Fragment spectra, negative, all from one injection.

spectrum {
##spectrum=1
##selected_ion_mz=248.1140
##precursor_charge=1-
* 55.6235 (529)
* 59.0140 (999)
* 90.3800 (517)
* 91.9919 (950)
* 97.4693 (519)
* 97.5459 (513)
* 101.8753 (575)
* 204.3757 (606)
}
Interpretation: Best ion formula, uncertain: C10H18NO6-. Much of the strong signal is not assigned to this ion. Retention 8.4 min. CE 53.

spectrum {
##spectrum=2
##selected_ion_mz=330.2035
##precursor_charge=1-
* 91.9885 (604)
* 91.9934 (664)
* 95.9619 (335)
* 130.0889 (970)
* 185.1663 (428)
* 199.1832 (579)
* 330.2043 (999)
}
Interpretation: Ion formula C15H28N3O5-; adduct and structure open. A better scan would help confirm this. Much of the strong signal is not assigned to this ion. Retention 8.4 min. CE 53.

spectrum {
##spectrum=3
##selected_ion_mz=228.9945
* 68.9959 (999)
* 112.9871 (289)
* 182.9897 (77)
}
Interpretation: Fragment formulas: 182.9897 C3HF6O2-, 68.9959 CF3-. Best ion formula, uncertain: C4H3F6O4-. Confidence 0.84. Retention 8.5 min. CE 53.

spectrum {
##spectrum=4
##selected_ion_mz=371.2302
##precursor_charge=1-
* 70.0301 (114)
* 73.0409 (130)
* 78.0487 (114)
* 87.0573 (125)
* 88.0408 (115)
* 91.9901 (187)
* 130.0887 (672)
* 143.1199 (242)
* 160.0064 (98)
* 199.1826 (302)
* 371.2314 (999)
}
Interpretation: Assigned ions: 199.1826 C11H23N2O-, 143.1199 C7H15N2O-, 87.0573 C3H7N2O-, 73.0409 C2H5N2O-. Ion C17H31N4O5-, likely [M-H]- of C17H32N4O5; structure open. Confidence 0.77. Retention 8.5 min. CE 53.

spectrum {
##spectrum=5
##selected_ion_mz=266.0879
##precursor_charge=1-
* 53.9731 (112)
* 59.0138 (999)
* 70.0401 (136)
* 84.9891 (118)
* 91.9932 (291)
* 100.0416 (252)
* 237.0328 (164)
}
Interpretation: Best ion formula, uncertain: C9H16NO8-. A better scan would help confirm this. Retention 8.5 min. CE 53.

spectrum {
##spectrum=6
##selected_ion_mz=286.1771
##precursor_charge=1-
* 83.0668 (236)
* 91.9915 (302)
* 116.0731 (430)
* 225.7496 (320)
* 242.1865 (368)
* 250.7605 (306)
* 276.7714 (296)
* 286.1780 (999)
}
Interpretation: Precursor loses CO2 to 242.1865. Ion formula C13H24N3O4-; adduct and structure open. A better scan would help confirm this. Retention 8.5 min. CE 53.

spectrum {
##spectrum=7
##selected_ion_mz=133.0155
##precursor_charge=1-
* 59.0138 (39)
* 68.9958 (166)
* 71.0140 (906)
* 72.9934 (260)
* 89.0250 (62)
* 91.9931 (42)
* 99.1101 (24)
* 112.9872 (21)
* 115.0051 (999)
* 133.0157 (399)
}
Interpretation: Best ion formula, uncertain: C5HN4O-. A better scan would help confirm this. Retention 8.6 min. CE 53.

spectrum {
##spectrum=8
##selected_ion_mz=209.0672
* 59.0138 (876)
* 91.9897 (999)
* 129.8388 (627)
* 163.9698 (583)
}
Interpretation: Best ion formula, uncertain: C7H13O7-. A better scan would help confirm this. Confidence 0.76. Retention 8.6 min. CE 53.

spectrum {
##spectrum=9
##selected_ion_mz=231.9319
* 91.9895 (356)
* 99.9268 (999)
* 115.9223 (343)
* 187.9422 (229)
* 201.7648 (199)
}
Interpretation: Reads as inorganic or metal-containing ion. Confidence 0.65. Retention 8.6 min. CE 53.

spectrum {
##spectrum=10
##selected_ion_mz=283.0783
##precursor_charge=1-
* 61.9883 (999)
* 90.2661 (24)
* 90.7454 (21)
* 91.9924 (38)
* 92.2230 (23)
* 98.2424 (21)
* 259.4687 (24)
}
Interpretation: Best ion formula, uncertain: C8H15N2O9-. A better scan would help confirm this. Confidence 0.77. Retention 8.6 min. CE 53.

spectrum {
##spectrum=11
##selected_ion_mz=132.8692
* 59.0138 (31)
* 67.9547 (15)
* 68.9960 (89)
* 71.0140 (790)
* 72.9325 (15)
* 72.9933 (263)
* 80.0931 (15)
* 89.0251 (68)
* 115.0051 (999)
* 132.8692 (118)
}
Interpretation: No formula scored well. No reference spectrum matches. The spectrum may be mixed. Retention 8.6 min. CE 53.

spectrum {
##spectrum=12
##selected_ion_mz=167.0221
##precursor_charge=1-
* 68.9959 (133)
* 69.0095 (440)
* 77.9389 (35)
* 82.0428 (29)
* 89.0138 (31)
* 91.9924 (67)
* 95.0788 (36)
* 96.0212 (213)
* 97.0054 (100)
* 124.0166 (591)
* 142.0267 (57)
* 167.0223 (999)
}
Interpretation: Precursor loses HNCO to 124.0166. Fragments with one fitting formula: 69.0095 C2HN2O-. No formula scored well. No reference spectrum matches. Retention 8.7 min. CE 53.

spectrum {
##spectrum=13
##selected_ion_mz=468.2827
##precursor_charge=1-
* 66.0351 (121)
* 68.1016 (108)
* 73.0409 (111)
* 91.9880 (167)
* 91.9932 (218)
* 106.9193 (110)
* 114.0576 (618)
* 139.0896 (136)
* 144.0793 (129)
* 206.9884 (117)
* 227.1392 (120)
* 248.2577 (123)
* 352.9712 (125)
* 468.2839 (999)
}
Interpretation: Fragments with one fitting formula: 73.0409 C2H5N2O-, 66.0351 C4H4N-. No formula scored well. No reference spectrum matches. Retention 8.7 min. CE 53.

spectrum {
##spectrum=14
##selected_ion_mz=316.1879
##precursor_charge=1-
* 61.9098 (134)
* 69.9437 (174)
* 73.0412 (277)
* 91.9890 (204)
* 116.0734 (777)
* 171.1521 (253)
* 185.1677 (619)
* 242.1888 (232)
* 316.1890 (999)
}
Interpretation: Precursor loses C2H2O3 to 242.1888. Ion C14H26N3O5-, likely [M-H]- of C14H27N3O5; structure open. Retention 8.7 min. CE 53.

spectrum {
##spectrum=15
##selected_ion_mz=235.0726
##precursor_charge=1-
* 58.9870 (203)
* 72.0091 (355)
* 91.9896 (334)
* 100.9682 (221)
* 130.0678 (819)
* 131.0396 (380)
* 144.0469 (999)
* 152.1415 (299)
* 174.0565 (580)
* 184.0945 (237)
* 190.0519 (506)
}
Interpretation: Precursor loses CH3NO to 190.0519. Assigned ions: 190.0519 C10H8NO3-, 174.0565 C10H8NO2-, 72.0091 C2H2NO2-. Best ion formula, uncertain: C11H11N2O4-. Retention 8.7 min. CE 53.

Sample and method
Source: Mus musculus
Instrument: Thermo Q Exactive Orbitrap
Study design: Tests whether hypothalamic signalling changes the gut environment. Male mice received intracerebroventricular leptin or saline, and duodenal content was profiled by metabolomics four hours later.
Treatment: vehicle (saline)
Material: duodenum intestinal content
Time: 4 h after injection
Run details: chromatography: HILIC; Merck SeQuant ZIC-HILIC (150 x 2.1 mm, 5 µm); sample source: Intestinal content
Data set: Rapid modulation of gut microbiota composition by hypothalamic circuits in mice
